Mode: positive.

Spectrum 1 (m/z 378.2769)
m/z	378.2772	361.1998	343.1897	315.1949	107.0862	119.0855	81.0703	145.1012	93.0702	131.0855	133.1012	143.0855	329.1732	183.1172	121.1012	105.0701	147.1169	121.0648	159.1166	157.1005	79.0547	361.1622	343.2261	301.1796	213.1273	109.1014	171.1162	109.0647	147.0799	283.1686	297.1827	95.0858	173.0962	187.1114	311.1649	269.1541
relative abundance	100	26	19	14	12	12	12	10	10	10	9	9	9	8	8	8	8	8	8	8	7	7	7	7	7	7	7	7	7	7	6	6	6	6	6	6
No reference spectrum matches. No formula scored well. Low-mass fragments fit 147.1169 C11H15+, 143.0855 C11H11+, 133.1012 C10H13+, 131.0855 C10H11+, 121.1012 C9H13+, 121.0648 C8H9O+, 119.0855 C9H11+, 109.1014 C8H13+, 107.0862 C8H11+, 105.0701 C8H9+, 95.0858 C7H11+, 93.0702 C7H9+, 81.0703 C6H9+, 79.0547 C6H7+. Observed at 586 s.

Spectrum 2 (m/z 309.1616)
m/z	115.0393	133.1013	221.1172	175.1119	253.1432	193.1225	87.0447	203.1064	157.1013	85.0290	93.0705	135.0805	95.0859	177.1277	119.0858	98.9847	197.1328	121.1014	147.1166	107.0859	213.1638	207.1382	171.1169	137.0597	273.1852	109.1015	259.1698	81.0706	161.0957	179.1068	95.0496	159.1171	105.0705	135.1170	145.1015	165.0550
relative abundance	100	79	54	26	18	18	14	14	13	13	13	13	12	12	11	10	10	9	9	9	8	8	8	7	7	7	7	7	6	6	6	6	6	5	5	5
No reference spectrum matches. No formula scored well. Low-mass fragments fit 171.1169 C13H15+, 159.1171 C12H15+, 157.1013 C12H13+, 135.1170 C10H15+, 135.0805 C9H11O+, 133.1013 C10H13+, 121.1014 C9H13+, 119.0858 C9H11+, 109.1015 C8H13+, 107.0859 C8H11+, 105.0705 C8H9+, 95.0859 C7H11+, 95.0496 C6H7O+, 93.0705 C7H9+, 87.0447 C4H7O2+, 85.0290 C4H5O2+, 81.0706 C6H9+. Observed at 613 s.

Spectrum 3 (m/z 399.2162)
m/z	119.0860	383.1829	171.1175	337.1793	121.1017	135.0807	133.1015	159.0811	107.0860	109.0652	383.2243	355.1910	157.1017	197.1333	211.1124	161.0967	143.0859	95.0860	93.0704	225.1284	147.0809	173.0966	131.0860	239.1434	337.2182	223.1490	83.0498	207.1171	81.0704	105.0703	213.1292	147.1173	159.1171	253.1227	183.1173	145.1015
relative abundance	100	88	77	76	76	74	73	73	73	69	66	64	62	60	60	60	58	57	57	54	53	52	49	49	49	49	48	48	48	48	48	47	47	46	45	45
Tentative composition C24H31O5+. Observed at 517 s.
Assigned peaks: 81.0704 = C6H9+; 83.0498 = C5H7O+; 93.0704 = C7H9+; 95.0860 = C7H11+; 105.0703 = C8H9+; 107.0860 = C8H11+; 109.0652 = C7H9O+; 119.0860 = C9H11+; 121.1017 = C9H13+; 131.0860 = C10H11+; 133.1015 = C10H13+; 135.0807 = C9H11O+; 143.0859 = C11H11+; 147.0809 = C10H11O+; 147.1173 = C11H15+; 157.1017 = C12H13+; 159.0811 = C11H11O+; 159.1171 = C12H15+; 161.0967 = C11H13O+; 171.1175 = C13H15+; 173.0966 = C12H13O+; 183.1173 = C14H15+; 197.1333 = C15H17+; 207.1171 = C16H15+; 211.1124 = C15H15O+; 223.1490 = C17H19+; 225.1284 = C16H17O+; 239.1434 = C17H19O+; 253.1227 = C17H17O2+; 337.2182 = C23H29O2+ loss of CH2O3; 355.1910 = C22H27O4+ loss of C2H4O

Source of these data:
Source given for the study: environmental samples
Acquired on: Q Exactive
Preparation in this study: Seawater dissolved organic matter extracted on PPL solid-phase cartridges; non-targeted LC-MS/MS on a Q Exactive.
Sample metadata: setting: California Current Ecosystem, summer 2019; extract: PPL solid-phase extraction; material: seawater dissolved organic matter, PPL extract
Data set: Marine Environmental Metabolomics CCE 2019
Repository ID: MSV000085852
